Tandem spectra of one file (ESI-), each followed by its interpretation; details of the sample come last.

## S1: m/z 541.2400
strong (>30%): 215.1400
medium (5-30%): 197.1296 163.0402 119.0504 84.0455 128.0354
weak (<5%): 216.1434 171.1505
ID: Formula candidates: C25H37N2O11- (score 0.75, explains 96%). If right, neutral C25H38N2O11, [M-H]-. If C25H37N2O11-: peaks explained: 215.1400 C10H19N2O3-, 197.1296 C10H17N2O2-, 171.1505 C9H19N2O-, 163.0402 C9H7O3-, 128.0354 C5H6NO3-, 119.0504 C8H7O-, 84.0455 C4H6NO-. Collision energy 27.5.

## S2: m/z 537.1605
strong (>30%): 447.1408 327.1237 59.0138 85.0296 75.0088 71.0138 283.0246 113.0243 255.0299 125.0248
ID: Low-mass fragments fit 125.0248 C6H5O3-, 113.0243 C5H5O3-, 85.0296 C4H5O2-, 75.0088 C2H3O3-, 71.0138 C3H3O2-, 59.0138 C2H3O2-. Collision energy 27.5.

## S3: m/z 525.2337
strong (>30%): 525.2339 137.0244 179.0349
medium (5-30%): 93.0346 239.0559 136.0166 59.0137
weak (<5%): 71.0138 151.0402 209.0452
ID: Best ion formula, uncertain: C26H37O11-. Confidence 0.83. Collision energy 27.5.
Peaks:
- 525.2339 C26H37O11- (precursor)
- 239.0559 C11H11O6-
- 209.0452 C10H9O5-
- 179.0349 C9H7O4-
- 151.0402 C8H7O3-
- 137.0244 C7H5O3-
- 136.0166 C7H4O3-•
- 93.0346 C6H5O-
- 71.0138 C3H3O2-
- 59.0137 C2H3O2-

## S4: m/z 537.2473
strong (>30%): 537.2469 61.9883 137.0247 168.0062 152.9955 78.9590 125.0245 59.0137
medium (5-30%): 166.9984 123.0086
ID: Best ion formula, uncertain: C24H42O11P-. This spectrum alone may not be enough to confirm it. Confidence 0.54. Collision energy 27.5.
Peaks:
- 537.2469 C24H42O11P- (precursor)
- 168.0062 C7H4O5-•
- 152.9955 C3H6O5P-
- 137.0247 C7H5O3-
- 125.0245 C6H5O3-
- 78.9590 O3P-
- 59.0137 C2H3O2-

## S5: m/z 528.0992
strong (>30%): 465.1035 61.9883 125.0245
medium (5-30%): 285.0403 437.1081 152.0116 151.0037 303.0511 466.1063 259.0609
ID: Low-mass fragments fit 125.0245 C6H5O3-. Collision energy 27.5.

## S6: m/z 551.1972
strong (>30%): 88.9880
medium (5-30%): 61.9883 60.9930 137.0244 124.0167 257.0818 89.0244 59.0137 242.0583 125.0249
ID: Best ion formula, uncertain: C23H35O15-. Confidence 0.51. Collision energy 27.5.
Peaks:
- 257.0818 C15H13O4-
- 137.0244 C7H5O3-
- 125.0249 C6H5O3-
- 89.0244 C3H5O3-
- 88.9880 C2HO4-
- 60.9930 CHO3-
- 59.0137 C2H3O2-

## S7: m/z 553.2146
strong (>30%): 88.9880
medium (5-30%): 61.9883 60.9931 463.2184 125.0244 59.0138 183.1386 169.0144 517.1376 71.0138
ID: Low-mass fragments fit 125.0244 C6H5O3-, 71.0138 C3H3O2-, 59.0138 C2H3O2-. Collision energy 27.5.

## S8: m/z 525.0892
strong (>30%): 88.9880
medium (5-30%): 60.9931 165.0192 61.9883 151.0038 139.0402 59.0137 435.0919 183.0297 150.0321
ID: Best ion formula, uncertain: C22H21O15-. Confidence 0.83. Collision energy 27.5.
Peaks:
- 183.0297 C8H7O5-
- 165.0192 C8H5O4-
- 139.0402 C7H7O3-
- 88.9880 C2HO4-
- 60.9931 CHO3-
- 59.0137 C2H3O2-

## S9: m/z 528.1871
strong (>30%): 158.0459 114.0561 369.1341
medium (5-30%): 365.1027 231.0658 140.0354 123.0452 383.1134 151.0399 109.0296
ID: Low-mass fragments fit 151.0399 C8H7O3-, 140.0354 C6H6NO3-, 123.0452 C7H7O2-, 114.0561 C5H8NO2-, 109.0296 C6H5O2-. Collision energy 27.5.

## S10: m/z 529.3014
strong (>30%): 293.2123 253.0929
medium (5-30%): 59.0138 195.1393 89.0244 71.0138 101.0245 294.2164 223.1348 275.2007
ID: Tentatively the lipid MGMG 18:3;O (C27H46O10, [M-H]-). Confidence 0.59. Collision energy 27.5.
Peaks:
- 293.2123 C18H29O3-
- 253.0929 C9H17O8-
- 223.1348 C13H19O3-
- 195.1393 C12H19O2-
- 101.0245 C4H5O3-
- 89.0244 C3H5O3-
- 71.0138 C3H3O2-
- 59.0138 C2H3O2-

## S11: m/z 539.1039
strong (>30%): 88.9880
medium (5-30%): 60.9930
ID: Best ion formula, uncertain: C23H23O15-. Confidence 0.62. Collision energy 27.5.
Peaks:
- 88.9880 C2HO4-
- 60.9930 CHO3-

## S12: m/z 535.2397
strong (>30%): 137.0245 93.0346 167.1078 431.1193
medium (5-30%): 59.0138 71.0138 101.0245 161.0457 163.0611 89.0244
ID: Best ion formula, uncertain: C24H39O13-. Confidence 0.82. Collision energy 27.5.
Peaks:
- 167.1078 C10H15O2-
- 163.0611 C6H11O5-
- 161.0457 C6H9O5-
- 137.0245 C7H5O3-
- 101.0245 C4H5O3-
- 93.0346 C6H5O-
- 89.0244 C3H5O3-
- 71.0138 C3H3O2-
- 59.0138 C2H3O2-

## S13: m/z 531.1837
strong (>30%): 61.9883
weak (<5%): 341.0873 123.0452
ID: Formula candidates: C22H31N2O13- (score 0.80, explains 93%). If C22H31N2O13-: main product ions: 341.0873 C15H17O9-, 123.0452 C7H7O2-. Collision energy 27.5.

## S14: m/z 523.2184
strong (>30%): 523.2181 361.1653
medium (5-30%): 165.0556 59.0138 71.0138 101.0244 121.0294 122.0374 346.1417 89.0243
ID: [M-H]- of C26H36O11; a weak lead is Secoisolariciresinol monoglucoside, COc1cc(CC(CO)C(COC2OC(CO)C(O)C(O)C2O)Cc2ccc(O)c(OC)c2)ccc1O or something close to it. Likely class: Lignan glycosides. Confidence 0.57. Collision energy 27.5.
Peaks:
- 523.2181 C26H35O11- (precursor)
- 361.1653 C20H25O6- (loss of C6H10O5)
- 346.1417 C19H22O6-•
- 165.0556 C9H9O3-
- 122.0374 C7H6O2-•
- 121.0294 C7H5O2-
- 101.0244 C4H5O3-
- 89.0243 C3H5O3-
- 71.0138 C3H3O2-
- 59.0138 C2H3O2-
Ranked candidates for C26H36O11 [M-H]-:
- Secoisolariciresinol monoglucoside, COc1cc(CC(CO)C(COC2OC(CO)C(O)C(O)C2O)Cc2ccc(O)c(OC)c2)ccc1O 0.57
- other 0.43

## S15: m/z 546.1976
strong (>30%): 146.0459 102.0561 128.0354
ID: Best ion formula, uncertain: C27H32NO11-. Confidence 0.54. Collision energy 27.5.
Peaks:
- 146.0459 C5H8NO4-
- 128.0354 C5H6NO3-
- 102.0561 C4H8NO2-

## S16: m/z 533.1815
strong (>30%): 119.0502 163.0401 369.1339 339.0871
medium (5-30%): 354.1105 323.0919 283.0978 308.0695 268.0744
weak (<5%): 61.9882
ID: Best ion formula, uncertain: C30H29O9-. Confidence 0.51. Collision energy 27.5.
Peaks:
- 369.1339 C21H21O6- (loss of C9H8O3)
- 354.1105 C20H18O6-•
- 339.0871 C19H15O6- (loss of C11H14O3)
- 323.0919 C19H15O5-
- 283.0978 C17H15O4-
- 163.0401 C9H7O3-
- 119.0502 C8H7O-

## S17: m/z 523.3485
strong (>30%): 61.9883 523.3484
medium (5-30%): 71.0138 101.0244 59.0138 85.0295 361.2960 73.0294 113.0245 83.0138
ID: Composition C26H51O10-; not identified further. Collision energy 27.5.

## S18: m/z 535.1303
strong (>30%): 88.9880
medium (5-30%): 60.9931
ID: Best ion formula, uncertain: C21H27O16-. Confidence 0.58. Collision energy 27.5.
Peaks:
- 88.9880 C2HO4-
- 60.9931 CHO3-

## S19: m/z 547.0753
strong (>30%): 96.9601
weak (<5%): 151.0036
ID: Formula candidates: C21H23O15S- (score 0.53, explains 90%). If right, neutral C21H24O15S, [M-H]-. Collision energy 27.5.

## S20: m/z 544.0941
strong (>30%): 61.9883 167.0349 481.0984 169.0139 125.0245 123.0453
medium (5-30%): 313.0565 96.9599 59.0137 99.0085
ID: Formula candidates: C21H22NO16- (score 0.90, explains 90%). If C21H22NO16-: fragments: 313.0565 C13H13O9-, 169.0139 C7H5O5-, 167.0349 C8H7O4-, 125.0245 C6H5O3-, 123.0453 C7H7O2-, 99.0085 C4H3O3-, 59.0137 C2H3O2-. Collision energy 27.5.

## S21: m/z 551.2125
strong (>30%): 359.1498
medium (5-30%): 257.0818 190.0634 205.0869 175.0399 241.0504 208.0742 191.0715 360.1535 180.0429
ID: [M-H]- of C27H36O12; a weak lead is COc1cc(CC2COC(c3cc(OC)c(OC4OC(CO)C(O)C(O)C4O)c(OC)c3)C2CO)ccc1O or something close to it. Confidence 0.50. Collision energy 27.5.
Peaks:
- 359.1498 C20H23O6- (loss of C7H12O6)
- 257.0818 C15H13O4-
- 241.0504 C14H9O4-
- 208.0742 C11H12O4-•
- 205.0869 C12H13O3-
- 191.0715 C11H11O3-
- 190.0634 C11H10O3-•
- 175.0399 C10H7O3-

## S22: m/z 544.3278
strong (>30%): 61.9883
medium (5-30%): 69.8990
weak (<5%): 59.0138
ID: Best ion formula, uncertain: C31H46NO7-. Confidence 0.54. Collision energy 27.5.
Peaks:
- 59.0138 C2H3O2-

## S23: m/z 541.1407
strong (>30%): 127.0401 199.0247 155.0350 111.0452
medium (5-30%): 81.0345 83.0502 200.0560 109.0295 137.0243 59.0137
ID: Low-mass fragments fit 155.0350 C7H7O4-, 127.0401 C6H7O3-, 111.0452 C6H7O2-, 109.0295 C6H5O2-, 83.0502 C5H7O-, 81.0345 C5H5O-, 59.0137 C2H3O2-. Collision energy 27.5.

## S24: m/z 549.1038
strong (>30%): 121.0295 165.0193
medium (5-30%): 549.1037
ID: [M-H]- of C28H22O12; a weak lead is O=C(O)c1ccc(C(=O)OCCOC(=O)c2ccc(C(=O)OCCOC(=O)c3ccc(C(=O)O)cc3)cc2)cc1 or something close to it. Confidence 0.50. Collision energy 27.5.
Peaks:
- 549.1037 C28H21O12- (precursor)
- 165.0193 C8H5O4-
- 121.0295 C7H5O2-
Ranked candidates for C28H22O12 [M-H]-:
- O=C(O)c1ccc(C(=O)OCCOC(=O)c2ccc(C(=O)OCCOC(=O)c3ccc(C(=O)O)cc3)cc2)cc1 0.38
- other 0.62

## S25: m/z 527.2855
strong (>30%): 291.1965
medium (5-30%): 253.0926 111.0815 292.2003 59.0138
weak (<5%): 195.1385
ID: Likely formula C27H44O10 ([M-H]-, ion C27H43O10-). Likely class: Fatty Acyls. Confidence 0.86. Collision energy 27.5.
Peaks:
- 291.1965 C18H27O3-
- 253.0926 C9H17O8-
- 195.1385 C12H19O2-
- 111.0815 C7H11O-
- 59.0138 C2H3O2-

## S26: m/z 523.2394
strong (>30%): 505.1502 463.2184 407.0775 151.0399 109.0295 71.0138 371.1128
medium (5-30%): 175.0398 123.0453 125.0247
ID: Best ion formula, uncertain: C23H39O13-. Confidence 0.81. Collision energy 27.5.
Peaks:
- 463.2184 C21H35O11- (loss of C2H4O2)
- 175.0398 C10H7O3-
- 151.0399 C8H7O3-
- 125.0247 C6H5O3-
- 123.0453 C7H7O2-
- 109.0295 C6H5O2-
- 71.0138 C3H3O2-

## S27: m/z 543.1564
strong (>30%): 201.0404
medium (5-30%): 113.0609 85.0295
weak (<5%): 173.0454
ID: Likely formula C20H32O17 ([M-H]-, ion C20H31O17-). Confidence 0.81. Collision energy 27.5.
Peaks:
- 201.0404 C8H9O6-
- 173.0454 C7H9O5-
- 113.0609 C6H9O2-
- 85.0295 C4H5O2-

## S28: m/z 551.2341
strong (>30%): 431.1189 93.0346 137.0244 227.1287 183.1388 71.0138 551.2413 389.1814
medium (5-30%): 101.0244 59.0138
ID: Precursor loses C6H10O5 to 389.1814, C12H20O10 to 227.1287. Formula candidates: C24H39O14- (score 0.90, explains 84%). If right, neutral C23H38O12, [M+HCOO]-. If C24H39O14-: peaks explained: 389.1814 C18H29O9-, 227.1287 C12H19O4-, 183.1388 C11H19O2-, 137.0244 C7H5O3-, 101.0244 C4H5O3-, 93.0346 C6H5O-, 71.0138 C3H3O2-, 59.0138 C2H3O2-. Collision energy 27.5.

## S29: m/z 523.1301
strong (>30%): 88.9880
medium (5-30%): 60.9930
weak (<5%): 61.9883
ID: Best ion formula, uncertain: C20H27O16-. Confidence 0.84. Collision energy 27.5.
Peaks:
- 88.9880 C2HO4-
- 60.9930 CHO3-

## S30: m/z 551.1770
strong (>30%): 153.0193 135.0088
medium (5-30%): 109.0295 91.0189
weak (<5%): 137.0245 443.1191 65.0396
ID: Likely formula C26H32O13 ([M-H]-, ion C26H31O13-). Likely class: Organooxygen compounds. Confidence 1.00. Collision energy 27.5.
Peaks:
- 443.1191 C19H23O12- (loss of C7H8O)
- 153.0193 C7H5O4-
- 137.0245 C7H5O3-
- 109.0295 C6H5O2-
- 65.0396 C5H5-
Ranked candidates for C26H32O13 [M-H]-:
- benzyl 2-neohesperidosyloxy-6-hydroxybenzoate, CC1OC(OC2C(Oc3cccc(O)c3C(=O)OCc3ccccc3)OC(CO)C(O)C2O)C(O)C(O)C1O 0.24
- other 0.76

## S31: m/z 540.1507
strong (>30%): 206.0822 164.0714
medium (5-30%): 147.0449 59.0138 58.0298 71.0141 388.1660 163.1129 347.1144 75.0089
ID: Formula candidates: C27H26NO11- (score 0.75, explains 88%); C19H30N3O13S- (score 0.18, explains 94%). If right, neutral C27H27NO11, [M-H]-. If C27H26NO11-: assigned ions: 347.1144 C18H19O7-, 206.0822 C11H12NO3-, 164.0714 C9H10NO2-, 163.1129 C11H15O-, 147.0449 C9H7O2-, 75.0089 C2H3O3-, 71.0141 C3H3O2-, 59.0138 C2H3O2-, 58.0298 C2H4NO-. Collision energy 27.5.

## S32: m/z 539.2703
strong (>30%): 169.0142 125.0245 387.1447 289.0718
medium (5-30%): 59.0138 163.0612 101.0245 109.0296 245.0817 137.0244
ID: Low-mass fragments fit 163.0612 C6H11O5-, 125.0245 C6H5O3-, 109.0296 C6H5O2-, 101.0245 C4H5O3-, 59.0138 C2H3O2-. Collision energy 27.5.

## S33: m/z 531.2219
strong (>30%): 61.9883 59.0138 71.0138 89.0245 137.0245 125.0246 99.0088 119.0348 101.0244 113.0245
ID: Low-mass fragments fit 125.0246 C6H5O3-, 113.0245 C5H5O3-, 101.0244 C4H5O3-, 99.0088 C4H3O3-, 89.0245 C3H5O3-, 71.0138 C3H3O2-, 59.0138 C2H3O2-. Collision energy 27.5.

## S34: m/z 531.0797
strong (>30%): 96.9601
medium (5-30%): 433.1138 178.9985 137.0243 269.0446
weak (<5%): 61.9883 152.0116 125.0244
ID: Best ion formula, uncertain: C21H23O14S-. Confidence 0.64. Collision energy 27.5.
Peaks:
- 433.1138 C21H21O10- (loss of H2O4S)
- 137.0243 C7H5O3-
- 125.0244 C6H5O3-
- 96.9601 HO4S-

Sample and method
Study organism: Saraca dives
Acquired on: Q Exactive
Dataset: Reference metabolome of Saraca dives, several tissues, redundant spectra removed
